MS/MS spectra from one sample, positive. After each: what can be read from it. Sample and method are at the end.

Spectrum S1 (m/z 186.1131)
55.935   29 / 81.070   32 C6H9+ / 85.028   74 C4H5O2+ / 85.065   51 C5H9O+ / 95.086   40 C7H11+ loss of C2H5NO3 / 105.935   23 / 107.086   28 C8H11+ loss of CH5NO3 / 109.065   70 C7H9O+ loss of C2H7NO2 / 114.055   29 C5H8NO2+ loss of C4H8O / 123.081   71 C8H11O+ loss of CH5NO2 / 128.951   31 / 133.065   44 C9H9O+ loss of 2 H2O + NH3 / 141.055   38 C7H9O3+ loss of C2H7N / 141.091   29 C8H13O2+ loss of CH3NO / 151.076   100 C9H11O2+ loss of H2O + NH3 / 163.940   41 / 167.107   23 / 169.086   71 C9H13O3+ loss of NH3
-> Best ion formula, uncertain: C9H16NO3+. RT = 1.2 min

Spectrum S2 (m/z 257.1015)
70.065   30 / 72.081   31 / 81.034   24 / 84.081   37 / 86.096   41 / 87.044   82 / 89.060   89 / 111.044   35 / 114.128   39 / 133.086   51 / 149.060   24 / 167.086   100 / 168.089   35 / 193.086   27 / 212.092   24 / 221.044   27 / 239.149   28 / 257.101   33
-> Losses from the precursor: CH2O2 + H2O to 193.086, C6H10O4 to 111.044. Low-mass fragments fit 133.086 C6H13O3+, 111.044 C6H7O2+, 89.060 C4H9O2+, 87.044 C4H7O2+, 86.096 C5H12N+, 84.081 C5H10N+, 81.034 C5H5O+, 72.081 C4H10N+, 70.065 C4H8N+. Commonly read as 133.086 (polyethylene glycol unit), 89.060 (polyethylene glycol unit), 86.096 (leucine or isoleucine immonium), though other structures fit. RT = 1.3 min

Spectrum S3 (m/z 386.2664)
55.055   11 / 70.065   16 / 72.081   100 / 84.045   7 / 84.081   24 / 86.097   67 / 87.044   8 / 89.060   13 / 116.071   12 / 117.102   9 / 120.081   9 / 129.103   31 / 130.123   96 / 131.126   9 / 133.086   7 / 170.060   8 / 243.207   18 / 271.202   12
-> Low-mass fragments fit 133.086 C6H13O3+, 130.123 C7H16NO+, 129.103 C6H13N2O+, 120.081 C8H10N+, 117.102 C5H13N2O+, 116.071 C5H10NO2+, 89.060 C4H9O2+, 87.044 C4H7O2+, 86.097 C5H12N+, 84.081 C5H10N+, 84.045 C4H6NO+, 72.081 C4H10N+, 70.065 C4H8N+, 55.055 C4H7+. Commonly read as 86.097 (leucine or isoleucine immonium), 84.081 (lysine or pipecolate immonium), 70.065 (proline immonium), though other structures fit. RT = 2.5 min

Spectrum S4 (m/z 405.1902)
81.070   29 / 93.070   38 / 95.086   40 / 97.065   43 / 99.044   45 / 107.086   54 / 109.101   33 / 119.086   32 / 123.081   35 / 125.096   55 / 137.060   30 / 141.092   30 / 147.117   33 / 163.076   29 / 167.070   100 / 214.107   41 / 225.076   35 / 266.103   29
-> Low-mass fragments fit 147.117 C11H15+, 141.092 C8H13O2+, 137.060 C8H9O2+, 125.096 C8H13O+, 123.081 C8H11O+, 119.086 C9H11+, 109.101 C8H13+, 107.086 C8H11+, 99.044 C5H7O2+, 97.065 C6H9O+, 95.086 C7H11+, 93.070 C7H9+, 81.070 C6H9+. RT = 3.0 min

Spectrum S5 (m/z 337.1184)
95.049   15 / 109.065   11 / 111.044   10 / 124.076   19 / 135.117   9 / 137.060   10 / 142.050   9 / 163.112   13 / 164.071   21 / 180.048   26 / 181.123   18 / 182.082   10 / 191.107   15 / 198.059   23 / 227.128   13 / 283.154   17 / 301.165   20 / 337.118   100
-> Low-mass fragments fit 163.112 C11H15O+, 142.050 C6H8NO3+, 137.060 C8H9O2+, 135.117 C10H15+, 124.076 C7H10NO+, 111.044 C6H7O2+, 109.065 C7H9O+, 95.049 C6H7O+. RT = 3.0 min

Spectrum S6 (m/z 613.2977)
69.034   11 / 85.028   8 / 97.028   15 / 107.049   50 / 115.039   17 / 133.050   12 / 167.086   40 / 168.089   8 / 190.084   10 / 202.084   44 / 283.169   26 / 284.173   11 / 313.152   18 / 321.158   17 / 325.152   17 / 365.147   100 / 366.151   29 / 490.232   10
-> Low-mass fragments fit 133.050 C5H9O4+, 115.039 C5H7O3+, 107.049 C7H7O+, 97.028 C5H5O2+, 85.028 C4H5O2+, 69.034 C4H5O+. RT = 3.4 min

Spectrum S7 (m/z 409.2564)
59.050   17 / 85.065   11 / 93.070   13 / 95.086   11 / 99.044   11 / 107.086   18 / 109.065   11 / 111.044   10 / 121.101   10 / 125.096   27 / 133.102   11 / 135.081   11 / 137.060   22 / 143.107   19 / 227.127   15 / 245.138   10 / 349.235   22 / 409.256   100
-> Formula candidates: C21H38NaO6+ (100% of fragment height). Losses from the precursor: C2H4O2 to 349.235. Low-mass fragments fit 143.107 C8H15O2+, 137.060 C8H9O2+, 135.081 C9H11O+, 133.102 C10H13+, 125.096 C8H13O+, 121.101 C9H13+, 111.044 C6H7O2+, 109.065 C7H9O+, 107.086 C8H11+, 99.044 C5H7O2+, 95.086 C7H11+, 93.070 C7H9+, 85.065 C5H9O+, 59.050 C3H7O+. RT = 3.5 min

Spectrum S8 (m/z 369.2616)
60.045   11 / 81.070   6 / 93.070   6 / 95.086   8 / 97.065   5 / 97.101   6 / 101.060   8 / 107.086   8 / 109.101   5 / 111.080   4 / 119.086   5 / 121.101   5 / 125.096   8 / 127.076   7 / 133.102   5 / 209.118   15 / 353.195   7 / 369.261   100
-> Low-mass fragments fit 133.102 C10H13+, 127.076 C7H11O2+, 125.096 C8H13O+, 121.101 C9H13+, 119.086 C9H11+, 111.080 C7H11O+, 109.101 C8H13+, 107.086 C8H11+, 101.060 C5H9O2+, 97.101 C7H13+, 97.065 C6H9O+, 95.086 C7H11+, 93.070 C7H9+, 81.070 C6H9+, 60.045 C2H6NO+. RT = 3.9 min

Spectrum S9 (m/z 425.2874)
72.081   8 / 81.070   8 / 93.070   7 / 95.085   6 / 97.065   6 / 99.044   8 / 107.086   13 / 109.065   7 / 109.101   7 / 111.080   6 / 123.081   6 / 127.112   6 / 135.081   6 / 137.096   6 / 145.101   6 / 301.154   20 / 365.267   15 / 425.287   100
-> Losses from the precursor: C2H4O2 to 365.267. Low-mass fragments fit 145.101 C11H13+, 137.096 C9H13O+, 135.081 C9H11O+, 127.112 C8H15O+, 123.081 C8H11O+, 111.080 C7H11O+, 109.101 C8H13+, 109.065 C7H9O+, 107.086 C8H11+, 99.044 C5H7O2+, 97.065 C6H9O+, 95.085 C7H11+, 93.070 C7H9+, 81.070 C6H9+, 72.081 C4H10N+. RT = 4.0 min

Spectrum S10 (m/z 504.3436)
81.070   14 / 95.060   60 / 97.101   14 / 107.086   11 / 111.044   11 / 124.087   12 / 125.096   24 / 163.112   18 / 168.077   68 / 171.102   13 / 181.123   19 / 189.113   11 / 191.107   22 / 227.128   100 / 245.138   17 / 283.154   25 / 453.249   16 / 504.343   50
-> Formula candidates: C28H46N3O5+ (92% of fragment height). Top candidate: [M+H]+ of C28H45N3O5. If C28H46N3O5+: fragment formulas: 283.154 C15H23O5+, 245.138 C12H21O5+, 227.128 C12H19O4+, 191.107 C12H15O2+, 189.113 C9H17O4+, 181.123 C11H17O2+, 171.102 C9H15O3+, 168.077 C7H10N3O2+, 163.112 C11H15O+, 125.096 C8H13O+, 124.087 C6H10N3+, 111.044 C6H7O2+, 107.086 C8H11+, 97.101 C7H13+, 95.060 C5H7N2+, 81.070 C6H9+. RT = 4.1 min

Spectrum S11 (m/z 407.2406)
95.086   14 C7H11+ / 99.044   16 C5H7O2+ / 109.101   17 C8H13+ / 111.081   16 C7H11O+ / 119.086   19 C9H11+ / 121.101   17 C9H13+ / 123.081   22 C8H11O+ / 125.096   18 C8H13O+ / 127.112   15 C8H15O+ / 133.102   17 C10H13+ / 145.101   21 C11H13+ / 253.141   18 C12H22NaO4+ / 281.136   26 C13H22NaO5+ / 349.235   17 C19H34NaO4+ loss of C2H2O2 / 353.248   25 / 355.263   15 / 389.268   17 / 407.241   100 precursor
-> Best ion formula, uncertain: C21H36NaO6+. RT = 4.1 min

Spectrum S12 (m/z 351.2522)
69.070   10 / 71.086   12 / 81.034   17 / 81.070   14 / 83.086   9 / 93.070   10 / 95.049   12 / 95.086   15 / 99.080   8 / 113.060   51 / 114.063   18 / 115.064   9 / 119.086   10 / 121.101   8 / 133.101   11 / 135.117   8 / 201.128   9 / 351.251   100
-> Low-mass fragments fit 135.117 C10H15+, 133.101 C10H13+, 121.101 C9H13+, 119.086 C9H11+, 113.060 C6H9O2+, 99.080 C6H11O+, 95.086 C7H11+, 95.049 C6H7O+, 93.070 C7H9+, 83.086 C6H11+, 81.070 C6H9+, 81.034 C5H5O+, 71.086 C5H11+, 69.070 C5H9+. RT = 4.3 min

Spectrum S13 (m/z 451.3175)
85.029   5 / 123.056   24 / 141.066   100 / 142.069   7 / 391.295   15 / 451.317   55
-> Formula candidates: C25H43N2O5+ (87% of fragment height). Top candidate: [M+H]+ of C25H42N2O5. If C25H43N2O5+: main product ions: 391.295 C23H39N2O3+, 141.066 C6H9N2O2+, 123.056 C6H7N2O+, 85.029 C4H5O2+. RT = 4.4 min

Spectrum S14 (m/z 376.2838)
67.055   9 C5H7+ / 69.070   9 C5H9+ / 83.010   56 C2H4NaO2+ / 93.070   11 C7H9+ / 95.085   9 C7H11+ / 107.086   9 C8H11+ / 109.101   12 C8H13+ / 119.086   9 C9H11+ / 121.101   15 C9H13+ / 125.096   10 C8H13O+ / 133.101   9 C10H13+ / 139.112   9 C9H15O+ / 141.053   100 C5H10NaO3+ / 149.060   43 C9H9O2+ / 149.096   11 C10H13O+ / 155.107   9 C9H15O2+ / 316.261   10 C19H35NNaO+ loss of C2H4O2 / 376.281   25 precursor
-> Best ion formula, uncertain: C21H39NNaO3+. Another ion of the same compound would help confirm this. RT = 4.4 min

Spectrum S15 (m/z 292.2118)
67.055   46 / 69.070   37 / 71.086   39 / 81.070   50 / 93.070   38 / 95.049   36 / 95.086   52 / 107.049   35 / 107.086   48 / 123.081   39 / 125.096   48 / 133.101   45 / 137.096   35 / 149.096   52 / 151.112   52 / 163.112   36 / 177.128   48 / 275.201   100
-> Low-mass fragments fit 81.070 C6H9+, 71.086 C5H11+, 69.070 C5H9+, 67.055 C5H7+. RT = 4.5 min

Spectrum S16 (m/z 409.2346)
57.070   16 C4H9+ / 69.070   29 C5H9+ / 81.070   13 C6H9+ / 83.086   25 C6H11+ / 89.060   61 / 95.086   19 C7H11+ / 97.101   23 C7H13+ / 109.101   24 C8H13+ / 111.117   31 C8H15+ / 114.092   12 / 133.086   44 / 177.113   13 / 195.123   100 C8H19O5+ / 351.162   17 / 355.263   23 / 373.273   12 / 375.311   27 / 409.235   27 precursor
-> Ion C21H38KO5+, likely [M+K]+ of C21H38O5; structure open. Another ion of the same compound would help confirm this. RT = 4.5 min

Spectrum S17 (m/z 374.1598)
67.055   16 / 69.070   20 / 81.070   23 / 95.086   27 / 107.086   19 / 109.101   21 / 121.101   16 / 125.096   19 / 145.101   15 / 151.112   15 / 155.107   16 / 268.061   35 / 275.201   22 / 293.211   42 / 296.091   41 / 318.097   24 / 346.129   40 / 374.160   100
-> Losses from the precursor: C2H4 to 346.129, C4H8 to 318.097. Low-mass fragments fit 155.107 C9H15O2+, 151.112 C10H15O+, 145.101 C11H13+, 125.096 C8H13O+, 121.101 C9H13+, 109.101 C8H13+, 107.086 C8H11+, 95.086 C7H11+, 81.070 C6H9+, 69.070 C5H9+, 67.055 C5H7+. RT = 4.6 min

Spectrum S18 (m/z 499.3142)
69.070   23 C5H9+ / 81.070   7 C6H9+ / 83.086   8 C6H11+ / 89.060   48 / 95.086   10 C7H11+ / 97.101   8 C7H13+ / 119.058   100 C5H8N2Na+ / 133.086   24 / 177.112   7 / 283.175   7 / 299.234   94 C19H32NaO+ / 300.238   14 / 359.255   58 / 360.259   17 / 395.303   12 C24H40N2NaO+ / 439.294   41 C25H40N2NaO3+ loss of C2H4O2 / 440.297   13 / 499.315   66 precursor
-> Best ion formula, uncertain: C27H44N2NaO5+. Another ion of the same compound would help confirm this. RT = 4.6 min

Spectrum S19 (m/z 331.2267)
67.055   7 C5H7+ / 69.070   5 C5H9+ / 71.086   20 C5H11+ / 79.054   6 C6H7+ / 81.034   18 C5H5O+ / 81.070   11 C6H9+ / 93.070   5 C7H9+ / 95.086   12 C7H11+ / 97.101   4 C7H13+ / 98.984   100 / 99.080   12 C6H11O+ / 107.049   18 C7H7O+ / 109.101   9 C8H13+ / 121.101   8 C9H13+ / 135.117   6 C10H15+ / 149.060   10 C9H9O2+ / 176.989   10 / 315.216   5
-> Ion C21H31O3+, likely [M+H]+ of C21H30O3; structure open. RT = 4.6 min

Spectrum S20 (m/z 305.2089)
55.055   2 C4H7+ / 69.070   5 C5H9+ / 81.070   3 C6H9+ / 83.086   3 C6H11+ / 89.060   2 / 90.977   22 / 93.070   3 C7H9+ / 95.085   5 C7H11+ / 97.101   4 C7H13+ / 107.070   2 C4H11O3+ / 111.117   3 C8H15+ / 113.060   3 C6H9O2+ / 121.101   3 C9H13+ / 147.117   3 C11H15+ / 149.096   2 C10H13O+ / 191.107   3 / 287.204   5 / 305.209   100 precursor
-> Best ion formula, uncertain: C17H30NaO3+. Another ion of the same compound would help confirm this. RT = 4.6 min

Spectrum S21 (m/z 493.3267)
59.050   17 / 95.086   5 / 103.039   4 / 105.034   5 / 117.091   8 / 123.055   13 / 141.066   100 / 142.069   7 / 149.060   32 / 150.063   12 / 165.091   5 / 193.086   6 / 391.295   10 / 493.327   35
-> Formula candidates: C27H45N2O6+ (95% of fragment height). If C27H45N2O6+: assigned ions: 391.295 C23H39N2O3+, 193.086 C11H13O3+, 165.091 C10H13O2+, 149.060 C9H9O2+, 141.066 C6H9N2O2+, 123.055 C6H7N2O+, 117.091 C6H13O2+, 105.034 C7H5O+, 103.039 C4H7O3+, 95.086 C7H11+, 59.050 C3H7O+. RT = 4.7 min

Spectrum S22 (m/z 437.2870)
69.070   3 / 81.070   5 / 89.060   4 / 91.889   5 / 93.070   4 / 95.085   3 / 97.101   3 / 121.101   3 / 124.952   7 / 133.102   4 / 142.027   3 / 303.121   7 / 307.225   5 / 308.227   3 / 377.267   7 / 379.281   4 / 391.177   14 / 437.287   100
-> Losses from the precursor: C2H4O2 to 377.267. Low-mass fragments fit 133.102 C10H13+, 121.101 C9H13+, 97.101 C7H13+, 95.085 C7H11+, 93.070 C7H9+, 89.060 C4H9O2+, 81.070 C6H9+, 69.070 C5H9+. Commonly read as 89.060 (polyethylene glycol unit), though other structures fit. RT = 4.8 min

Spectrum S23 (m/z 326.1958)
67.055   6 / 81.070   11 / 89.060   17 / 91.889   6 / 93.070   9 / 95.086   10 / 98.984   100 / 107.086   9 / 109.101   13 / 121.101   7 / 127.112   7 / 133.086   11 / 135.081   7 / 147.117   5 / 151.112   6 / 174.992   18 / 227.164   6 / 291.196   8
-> Best ion formula, uncertain: C17H28NO5+. This spectrum alone may not be enough to confirm it. Much of the strong signal is not assigned to this ion. RT = 4.8 min

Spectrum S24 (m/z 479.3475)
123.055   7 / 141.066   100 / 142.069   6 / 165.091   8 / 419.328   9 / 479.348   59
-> Formula candidates: C27H47N2O5+ (90% of fragment height). If C27H47N2O5+: fragment formulas: 419.328 C25H43N2O3+, 165.091 C10H13O2+, 141.066 C6H9N2O2+, 123.055 C6H7N2O+. RT = 4.8 min

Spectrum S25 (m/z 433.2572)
69.070   4 C5H9+ / 83.086   3 C6H11+ / 89.060   10 / 95.086   4 C7H11+ / 107.086   8 C8H11+ / 119.086   55 C9H11+ / 120.089   12 / 125.021   5 C4H6NaO3+ / 133.086   4 / 135.081   19 C9H11O+ / 136.084   3 / 331.224   40 C19H32NaO3+ / 332.228   10 / 333.240   5 C19H34NaO3+ / 355.224   3 C21H32NaO3+ loss of C2H6O3 / 373.236   4 C21H34NaO4+ loss of C2H4O2 / 375.250   4 C21H36NaO4+ loss of C2H2O2 / 433.256   100 precursor
-> Ion C23H38NaO6+, likely [M+Na]+ of C23H38O6; structure open. RT = 4.9 min

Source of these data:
Species: Homo sapiens
Mass spectrometer: Q Exactive
Study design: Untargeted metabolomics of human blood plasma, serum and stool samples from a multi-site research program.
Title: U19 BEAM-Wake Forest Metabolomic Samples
Tags: Serum, Plasma, Fecal
